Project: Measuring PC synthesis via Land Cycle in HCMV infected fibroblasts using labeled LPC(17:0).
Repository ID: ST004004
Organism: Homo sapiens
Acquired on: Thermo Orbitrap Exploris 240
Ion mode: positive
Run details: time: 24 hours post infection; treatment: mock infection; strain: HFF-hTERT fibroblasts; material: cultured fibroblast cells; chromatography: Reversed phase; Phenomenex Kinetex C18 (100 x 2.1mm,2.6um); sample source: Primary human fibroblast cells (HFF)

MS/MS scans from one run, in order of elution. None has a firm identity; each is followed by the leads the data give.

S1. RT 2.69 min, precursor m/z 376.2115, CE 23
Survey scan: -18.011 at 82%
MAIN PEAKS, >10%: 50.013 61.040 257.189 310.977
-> Best ion formula, uncertain: C21H30NO5+. Another ion of the same compound would help confirm this. Much of the strong signal is not assigned to this ion.

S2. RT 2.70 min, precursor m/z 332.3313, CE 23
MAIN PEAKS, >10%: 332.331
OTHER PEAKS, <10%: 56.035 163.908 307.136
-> Best ion formula, uncertain: C23H42N+.

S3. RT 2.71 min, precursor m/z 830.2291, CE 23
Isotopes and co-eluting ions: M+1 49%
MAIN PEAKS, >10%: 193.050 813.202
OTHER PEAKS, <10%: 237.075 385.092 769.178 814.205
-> Tentatively O=C1OCCOCCOC(=O)c2ccc(cc2)C(=O)OCCOC(=O)c2ccc(cc2)C(=O)OCCOC(=O)c2ccc(cc2)C(=O)OCCOC(=O)c2ccc1cc2 (C42H36O17, [M+NH4]+). Confidence 0.54.
Fragment ions: m/z 193.050 C10H9O4+ | m/z 813.202 C42H37O17+
Possible structures for C42H36O17 [M+NH4]+ (probability): 0.54 O=C1OCCOCCOC(=O)c2ccc(cc2)C(=O)OCCOC(=O)c2ccc(cc2)C(=O)OCCOC(=O)c2ccc(cc2)C(=O)OCCOC(=O)c2ccc1cc2 | 0.46 not listed

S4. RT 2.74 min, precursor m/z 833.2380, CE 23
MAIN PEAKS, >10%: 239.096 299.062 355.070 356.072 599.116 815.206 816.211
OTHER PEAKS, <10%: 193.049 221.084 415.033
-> Likely siloxane background ion. A better scan would help confirm this. Confidence 0.91.

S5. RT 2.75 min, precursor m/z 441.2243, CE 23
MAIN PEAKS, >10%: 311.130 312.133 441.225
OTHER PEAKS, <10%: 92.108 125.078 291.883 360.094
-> Best ion formula, uncertain: C24H34NaO6+. A better scan would help confirm this. Confidence 0.73. The spectrum may be mixed.
Fragment ions: m/z 312.133 C17H21NaO4+• | m/z 441.225 C24H34NaO6+ precursor
Possible structures for C24H34O6 [M+Na]+ (probability): 0.21 COCC(Cc1ccc(OC)c(OC)c1)C(COC)Cc1ccc(OC)c(OC)c1 | 0.79 not listed

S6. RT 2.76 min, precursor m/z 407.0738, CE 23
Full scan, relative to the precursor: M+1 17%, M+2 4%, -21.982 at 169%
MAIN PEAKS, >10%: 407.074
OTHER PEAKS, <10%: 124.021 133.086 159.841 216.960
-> Best ion formula, uncertain: C20H16NaO8+. A better scan would help confirm this.

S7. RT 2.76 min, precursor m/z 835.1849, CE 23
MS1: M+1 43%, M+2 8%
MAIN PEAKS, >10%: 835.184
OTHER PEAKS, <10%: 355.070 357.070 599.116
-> Ion C42H36NaO17+, likely [M+Na]+ of C42H36O17; structure open. Another ion of the same compound would help confirm this. Confidence 0.74.
Fragment ions: m/z 599.116 C30H24NaO12+ | m/z 835.184 C42H36NaO17+ precursor

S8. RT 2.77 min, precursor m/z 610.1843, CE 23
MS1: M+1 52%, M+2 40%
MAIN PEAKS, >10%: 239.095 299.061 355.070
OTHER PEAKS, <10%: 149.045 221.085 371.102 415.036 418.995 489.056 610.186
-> Likely siloxane background ion. Confidence 0.95.

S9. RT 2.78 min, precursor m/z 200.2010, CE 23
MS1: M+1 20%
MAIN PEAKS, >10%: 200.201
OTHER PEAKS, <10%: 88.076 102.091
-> Tentatively Dodecanamide, CCCCCCCCCCCC(N)=O or a related isomer (C12H25NO, [M+H]+). Confidence 0.60.
Fragment ions: m/z 88.076 C4H10NO+ | m/z 102.091 C5H12NO+ | m/z 200.201 C12H26NO+ precursor
Possible structures for C12H25NO [M+H]+ (probability): 0.60 Dodecanamide, CCCCCCCCCCCC(N)=O | 0.40 not listed

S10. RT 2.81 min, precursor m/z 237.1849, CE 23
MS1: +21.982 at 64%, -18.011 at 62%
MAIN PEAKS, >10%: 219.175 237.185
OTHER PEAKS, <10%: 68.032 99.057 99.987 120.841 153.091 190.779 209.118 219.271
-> Composition C15H25O2+; not identified further.

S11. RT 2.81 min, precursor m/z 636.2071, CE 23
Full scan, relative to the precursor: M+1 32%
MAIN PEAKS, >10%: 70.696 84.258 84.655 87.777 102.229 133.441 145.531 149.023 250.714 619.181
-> Best ion formula, uncertain: C33H34NO12+.

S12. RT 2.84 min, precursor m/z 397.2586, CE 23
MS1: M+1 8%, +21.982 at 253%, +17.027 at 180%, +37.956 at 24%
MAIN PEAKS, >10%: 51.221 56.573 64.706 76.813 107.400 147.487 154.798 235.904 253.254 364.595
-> Best ion formula, uncertain: C22H37O6+. A better scan would help confirm this. Much of the strong signal is not assigned to this ion.

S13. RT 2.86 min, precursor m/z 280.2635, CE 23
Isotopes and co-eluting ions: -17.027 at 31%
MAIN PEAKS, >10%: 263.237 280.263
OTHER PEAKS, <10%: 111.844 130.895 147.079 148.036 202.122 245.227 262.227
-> Composition C18H34NO+; not identified further.

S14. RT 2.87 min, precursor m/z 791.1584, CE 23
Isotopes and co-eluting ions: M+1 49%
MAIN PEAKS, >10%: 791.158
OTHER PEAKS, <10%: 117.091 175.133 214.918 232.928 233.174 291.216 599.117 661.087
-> Best ion formula, uncertain: C40H32NaO16+. Another ion of the same compound would help confirm this.

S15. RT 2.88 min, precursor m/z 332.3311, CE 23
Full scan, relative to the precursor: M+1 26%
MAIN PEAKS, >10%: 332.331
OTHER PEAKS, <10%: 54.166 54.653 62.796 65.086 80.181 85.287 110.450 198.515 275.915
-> Composition C23H42N+; not identified further. A better scan would help confirm this.

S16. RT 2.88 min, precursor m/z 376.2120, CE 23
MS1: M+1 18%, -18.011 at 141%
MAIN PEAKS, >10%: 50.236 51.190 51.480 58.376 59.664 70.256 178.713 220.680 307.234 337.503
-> Best ion formula, uncertain: C21H30NO5+. Another ion of the same compound would help confirm this. Much of the strong signal is not assigned to this ion.

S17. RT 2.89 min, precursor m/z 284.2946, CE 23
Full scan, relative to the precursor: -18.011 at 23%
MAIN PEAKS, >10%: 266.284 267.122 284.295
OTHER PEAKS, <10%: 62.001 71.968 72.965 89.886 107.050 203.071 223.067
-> Ion C18H38NO+, likely [M+H]+ of C18H37NO; structure open.

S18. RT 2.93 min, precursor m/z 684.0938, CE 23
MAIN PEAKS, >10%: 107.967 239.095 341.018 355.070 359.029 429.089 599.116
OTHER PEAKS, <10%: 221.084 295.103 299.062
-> Likely siloxane background ion. Confidence 0.95. The spectrum may be mixed.

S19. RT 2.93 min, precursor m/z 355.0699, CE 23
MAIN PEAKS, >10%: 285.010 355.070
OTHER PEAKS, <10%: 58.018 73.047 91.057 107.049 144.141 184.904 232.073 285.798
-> Likely siloxane background ion. Confidence 0.95.

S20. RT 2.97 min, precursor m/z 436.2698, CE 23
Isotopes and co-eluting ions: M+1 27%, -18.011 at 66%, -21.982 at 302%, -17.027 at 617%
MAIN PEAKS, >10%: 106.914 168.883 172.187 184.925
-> Best ion formula, uncertain: C24H38NO6+. Another ion of the same compound would help confirm this. Much of the strong signal is not assigned to this ion.

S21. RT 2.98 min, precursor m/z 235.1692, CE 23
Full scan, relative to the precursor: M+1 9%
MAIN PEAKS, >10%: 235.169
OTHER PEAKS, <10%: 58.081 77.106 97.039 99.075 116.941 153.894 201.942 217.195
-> Composition C15H23O2+; not identified further. A better scan would help confirm this.

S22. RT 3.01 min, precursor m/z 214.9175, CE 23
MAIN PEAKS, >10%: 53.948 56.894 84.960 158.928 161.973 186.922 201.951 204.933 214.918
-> Likely inorganic or metal-containing ion. Confidence 0.80.

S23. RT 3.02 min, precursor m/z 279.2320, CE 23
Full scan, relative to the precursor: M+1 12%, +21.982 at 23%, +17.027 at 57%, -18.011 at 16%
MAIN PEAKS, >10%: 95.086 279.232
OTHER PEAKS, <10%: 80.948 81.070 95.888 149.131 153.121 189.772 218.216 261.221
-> Best ion formula, uncertain: C18H31O2+.

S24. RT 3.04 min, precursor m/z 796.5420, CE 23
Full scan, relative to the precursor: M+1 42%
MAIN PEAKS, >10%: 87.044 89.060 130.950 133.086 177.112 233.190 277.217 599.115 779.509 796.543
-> Composition C40H78NO14+; not identified further.

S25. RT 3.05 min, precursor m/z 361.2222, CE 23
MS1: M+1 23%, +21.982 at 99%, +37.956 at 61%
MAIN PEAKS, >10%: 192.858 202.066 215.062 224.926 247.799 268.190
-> Composition C18H33O7+; not identified further. Another ion of the same compound would help confirm this. Much of the strong signal is not assigned to this ion.

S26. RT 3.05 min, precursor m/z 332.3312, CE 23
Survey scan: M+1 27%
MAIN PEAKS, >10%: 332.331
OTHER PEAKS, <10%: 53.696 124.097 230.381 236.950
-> Composition C23H42N+; not identified further. A better scan would help confirm this.

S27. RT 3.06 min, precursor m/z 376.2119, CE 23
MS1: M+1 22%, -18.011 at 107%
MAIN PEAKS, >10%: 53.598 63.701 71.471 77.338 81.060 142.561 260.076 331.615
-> Best ion formula, uncertain: C21H30NO5+. Another ion of the same compound would help confirm this. Much of the strong signal is not assigned to this ion.

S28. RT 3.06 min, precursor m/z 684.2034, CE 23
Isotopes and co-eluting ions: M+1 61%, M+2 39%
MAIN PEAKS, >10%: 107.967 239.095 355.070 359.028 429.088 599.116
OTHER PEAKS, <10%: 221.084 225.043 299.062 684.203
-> Likely siloxane background ion. Confidence 0.95.

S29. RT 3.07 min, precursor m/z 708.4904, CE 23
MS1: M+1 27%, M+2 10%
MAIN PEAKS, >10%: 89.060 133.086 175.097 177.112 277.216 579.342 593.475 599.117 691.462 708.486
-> Tentatively Octoxynol-11, CC(C)(C)CC(C)(C)c1ccc(OCCOCCOCCOCCOCCOCCOCCOCCOCCOCCOCCO)cc1 or a related isomer (C36H66O12, [M+NH4]+). Confidence 0.50.
Fragment ions: m/z 89.060 C4H9O2+ | m/z 133.086 C6H13O3+ | m/z 175.097 C8H15O4+ | m/z 177.112 C8H17O4+ | m/z 277.216 C18H29O2+ | m/z 691.462 C36H67O12+ | m/z 708.486 C36H70NO12+ precursor
Possible structures for C36H66O12 [M+NH4]+ (probability): 0.43 Octoxynol-11, CC(C)(C)CC(C)(C)c1ccc(OCCOCCOCCOCCOCCOCCOCCOCCOCCOCCOCCO)cc1 | 0.29 CCCCCCCCc1ccc(OCCOCCOCCOCCOCCOCCOCCOCCOCCOCCOCCO)cc1 | 0.28 not listed

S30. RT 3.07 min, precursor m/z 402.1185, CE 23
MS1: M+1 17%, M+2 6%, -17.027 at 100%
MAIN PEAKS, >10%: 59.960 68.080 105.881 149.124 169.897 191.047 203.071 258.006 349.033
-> Best ion formula, uncertain: C20H20NO8+. Another ion of the same compound would help confirm this. Much of the strong signal is not assigned to this ion.

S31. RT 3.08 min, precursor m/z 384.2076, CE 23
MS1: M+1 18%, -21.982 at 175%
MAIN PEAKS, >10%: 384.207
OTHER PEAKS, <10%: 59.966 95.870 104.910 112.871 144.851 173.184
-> Best ion formula, uncertain: C18H32NaO7+. The selected precursor is its M+1 isotope peak.

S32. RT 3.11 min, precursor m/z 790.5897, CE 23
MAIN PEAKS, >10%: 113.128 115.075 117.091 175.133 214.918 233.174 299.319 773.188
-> Tentatively CC(O)COC(C)COC(C)COC(C)COC(C)COC(C)COC(C)COC(C)COC(C)COC(C)COC(C)COC(C)COC(C)CO (C39H80O14, [M+NH4]+). Likely class: Organooxygen compounds. Confidence 0.66. The spectrum may be mixed.
Fragment ions: m/z 115.075 C6H11O2+ | m/z 117.091 C6H13O2+ | m/z 175.133 C9H19O3+ | m/z 233.174 C12H25O4+
Possible structures for C39H80O14 [M+NH4]+ (probability): 0.66 CC(O)COC(C)COC(C)COC(C)COC(C)COC(C)COC(C)COC(C)COC(C)COC(C)COC(C)COC(C)COC(C)CO | 0.34 not listed

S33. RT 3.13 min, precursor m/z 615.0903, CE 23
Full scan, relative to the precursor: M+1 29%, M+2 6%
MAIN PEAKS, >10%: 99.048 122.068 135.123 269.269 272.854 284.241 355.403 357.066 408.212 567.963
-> Best ion formula, uncertain: C30H24KO12+. Another ion of the same compound would help confirm this. Much of the strong signal is not assigned to this ion.

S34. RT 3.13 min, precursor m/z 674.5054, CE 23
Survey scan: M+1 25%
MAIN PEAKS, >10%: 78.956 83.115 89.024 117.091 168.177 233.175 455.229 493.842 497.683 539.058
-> Composition C33H72NO12+; not identified further. A better scan would help confirm this. Much of the strong signal is not assigned to this ion.
